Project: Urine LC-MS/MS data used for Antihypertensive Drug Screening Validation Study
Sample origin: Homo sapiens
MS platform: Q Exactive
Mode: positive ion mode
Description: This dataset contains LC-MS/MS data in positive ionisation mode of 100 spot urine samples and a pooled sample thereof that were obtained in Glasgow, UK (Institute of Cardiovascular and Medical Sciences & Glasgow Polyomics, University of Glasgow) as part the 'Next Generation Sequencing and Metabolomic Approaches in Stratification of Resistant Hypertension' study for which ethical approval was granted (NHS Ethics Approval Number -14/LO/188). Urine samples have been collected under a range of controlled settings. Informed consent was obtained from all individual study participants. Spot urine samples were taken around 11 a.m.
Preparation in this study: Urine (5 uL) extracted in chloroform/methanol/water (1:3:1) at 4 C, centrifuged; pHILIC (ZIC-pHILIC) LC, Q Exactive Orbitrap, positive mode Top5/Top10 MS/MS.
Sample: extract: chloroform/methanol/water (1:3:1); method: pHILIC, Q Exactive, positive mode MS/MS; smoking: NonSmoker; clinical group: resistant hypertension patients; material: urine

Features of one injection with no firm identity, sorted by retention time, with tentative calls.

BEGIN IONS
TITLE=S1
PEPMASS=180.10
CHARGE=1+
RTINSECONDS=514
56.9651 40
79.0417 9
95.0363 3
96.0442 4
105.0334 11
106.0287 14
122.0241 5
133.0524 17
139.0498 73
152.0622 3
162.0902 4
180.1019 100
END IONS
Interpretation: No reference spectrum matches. Formula: undetermined. Fragments with one fitting formula: 96.0442 C5H6NO+.

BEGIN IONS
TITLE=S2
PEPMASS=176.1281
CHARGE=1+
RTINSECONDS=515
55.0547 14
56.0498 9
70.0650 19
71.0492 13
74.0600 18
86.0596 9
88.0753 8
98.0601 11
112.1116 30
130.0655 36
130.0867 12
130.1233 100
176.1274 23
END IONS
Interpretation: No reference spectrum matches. Formula: undetermined. Fragments with one fitting formula: 130.0867 C6H12NO2+, 88.0753 C4H10NO+, 86.0596 C4H8NO+, 74.0600 C3H8NO+, 71.0492 C4H7O+, 70.0650 C4H8N+, 56.0498 C3H6N+, 55.0547 C4H7+.

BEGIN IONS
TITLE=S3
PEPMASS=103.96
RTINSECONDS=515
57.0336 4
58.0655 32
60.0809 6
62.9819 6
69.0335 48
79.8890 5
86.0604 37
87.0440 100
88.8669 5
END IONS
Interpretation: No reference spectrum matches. Formula: undetermined.

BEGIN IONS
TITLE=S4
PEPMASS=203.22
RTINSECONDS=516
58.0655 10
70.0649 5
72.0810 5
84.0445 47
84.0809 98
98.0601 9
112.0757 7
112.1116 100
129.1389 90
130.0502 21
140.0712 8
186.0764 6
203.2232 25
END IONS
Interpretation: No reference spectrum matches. Formula: undetermined.

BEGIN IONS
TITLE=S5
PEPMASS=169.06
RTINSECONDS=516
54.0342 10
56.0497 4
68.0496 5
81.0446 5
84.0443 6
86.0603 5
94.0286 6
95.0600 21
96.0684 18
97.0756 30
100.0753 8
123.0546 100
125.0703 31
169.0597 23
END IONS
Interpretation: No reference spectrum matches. Formula: undetermined. Fragments with one fitting formula: 97.0756 C5H9N2+, 95.0600 C5H7N2+, 94.0286 C5H4NO+, 86.0603 C4H8NO+, 84.0443 C4H6NO+, 81.0446 C4H5N2+, 54.0342 C3H4N+.

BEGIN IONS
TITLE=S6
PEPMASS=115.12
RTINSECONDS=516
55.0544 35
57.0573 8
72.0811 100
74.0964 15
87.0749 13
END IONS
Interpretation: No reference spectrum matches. Formula: undetermined.

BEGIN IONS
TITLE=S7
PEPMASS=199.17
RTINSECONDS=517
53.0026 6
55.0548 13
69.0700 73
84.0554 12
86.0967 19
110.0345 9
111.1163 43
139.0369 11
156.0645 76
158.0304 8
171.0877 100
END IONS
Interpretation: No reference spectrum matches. Formula: undetermined. Fragments with one fitting formula: 69.0700 C5H9+.

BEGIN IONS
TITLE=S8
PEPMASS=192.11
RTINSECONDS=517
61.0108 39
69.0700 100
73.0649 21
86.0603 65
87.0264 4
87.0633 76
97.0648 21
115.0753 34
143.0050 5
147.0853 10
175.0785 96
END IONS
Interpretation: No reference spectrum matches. Formula: undetermined. Fragments with one fitting formula: 115.0753 C6H11O2+, 97.0648 C6H9O+, 86.0603 C4H8NO+, 73.0649 C4H9O+, 69.0700 C5H9+.

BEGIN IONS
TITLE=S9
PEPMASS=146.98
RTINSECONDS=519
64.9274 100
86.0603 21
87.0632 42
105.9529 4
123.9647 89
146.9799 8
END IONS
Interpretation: Likely inorganic or metal-containing ion. Confidence 0.80.

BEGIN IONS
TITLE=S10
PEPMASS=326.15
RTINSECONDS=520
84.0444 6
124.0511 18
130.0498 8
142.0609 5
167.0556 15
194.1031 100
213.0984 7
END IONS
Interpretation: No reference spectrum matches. Formula: undetermined. Fragments with one fitting formula: 142.0609 C5H8N3O2+, 130.0498 C5H8NO3+, 84.0444 C4H6NO+.

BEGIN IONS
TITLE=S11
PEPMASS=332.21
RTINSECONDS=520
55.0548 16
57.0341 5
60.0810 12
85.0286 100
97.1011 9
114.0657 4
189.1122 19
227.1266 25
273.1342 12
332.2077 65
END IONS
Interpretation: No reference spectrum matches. Formula: undetermined. Fragments with one fitting formula: 97.1011 C7H13+, 85.0286 C4H5O2+, 60.0810 C3H10N+.

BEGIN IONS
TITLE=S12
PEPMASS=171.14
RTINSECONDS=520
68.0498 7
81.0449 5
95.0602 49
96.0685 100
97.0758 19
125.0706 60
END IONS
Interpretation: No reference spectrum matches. Formula: undetermined.

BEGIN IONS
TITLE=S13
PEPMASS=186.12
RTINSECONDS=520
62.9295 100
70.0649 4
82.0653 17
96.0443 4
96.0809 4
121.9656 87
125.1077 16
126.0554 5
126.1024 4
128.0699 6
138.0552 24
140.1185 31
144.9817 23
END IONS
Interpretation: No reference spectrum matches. Formula: undetermined. Fragments with one fitting formula: 125.1077 C7H13N2+.

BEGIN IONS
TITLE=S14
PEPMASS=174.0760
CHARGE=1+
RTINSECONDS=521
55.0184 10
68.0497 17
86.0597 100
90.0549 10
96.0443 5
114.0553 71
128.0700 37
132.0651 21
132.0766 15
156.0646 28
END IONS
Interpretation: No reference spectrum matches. Formula: undetermined. Fragments with one fitting formula: 132.0651 C5H10NO3+, 114.0553 C5H8NO2+, 90.0549 C3H8NO2+, 86.0597 C4H8NO+, 68.0497 C4H6N+.

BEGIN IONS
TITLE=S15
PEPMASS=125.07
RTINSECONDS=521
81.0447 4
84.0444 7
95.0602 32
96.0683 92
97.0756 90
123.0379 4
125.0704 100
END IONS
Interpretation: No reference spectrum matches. Formula: undetermined. Fragments with one fitting formula: 97.0756 C5H9N2+, 95.0602 C5H7N2+, 84.0444 C4H6NO+.

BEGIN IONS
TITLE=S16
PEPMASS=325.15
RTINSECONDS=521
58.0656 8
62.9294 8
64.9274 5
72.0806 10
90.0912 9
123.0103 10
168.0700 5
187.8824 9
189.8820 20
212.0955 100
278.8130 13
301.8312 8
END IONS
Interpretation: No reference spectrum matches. Formula: undetermined. Fragments with one fitting formula: 90.0912 C4H12NO+, 72.0806 C4H10N+, 58.0656 C3H8N+.
